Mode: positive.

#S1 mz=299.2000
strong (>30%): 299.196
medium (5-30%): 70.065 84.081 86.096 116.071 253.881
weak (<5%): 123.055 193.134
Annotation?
By mass alone: 86.096 C5H12N+, 84.081 C5H10N+, 70.065 C4H8N+. Possible markers: 86.096 (leucine or isoleucine immonium), 84.081 (lysine or pipecolate immonium), 70.065 (proline immonium). Retention time: 134 s.

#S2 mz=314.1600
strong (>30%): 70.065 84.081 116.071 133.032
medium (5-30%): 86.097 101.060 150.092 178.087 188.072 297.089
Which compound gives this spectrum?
By mass alone: 150.092 C9H12NO+, 116.071 C5H10NO2+, 101.060 C5H9O2+, 86.097 C5H12N+, 84.081 C5H10N+, 70.065 C4H8N+. Possible markers: 86.097 (leucine or isoleucine immonium), 84.081 (lysine or pipecolate immonium), 70.065 (proline immonium). Retention time: 137 s.

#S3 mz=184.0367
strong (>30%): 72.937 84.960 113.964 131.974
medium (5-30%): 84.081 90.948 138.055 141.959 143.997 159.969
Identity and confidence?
Likely inorganic or metal-containing ion. Retention time: 141 s.

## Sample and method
Sample origin: Rattus norvegicus
Instrument: Q Exactive
Preparation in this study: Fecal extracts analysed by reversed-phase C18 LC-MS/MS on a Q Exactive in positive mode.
Treatment: prebiotic diet
Material: feces
Data set: ONR Primary - Rat - fecal
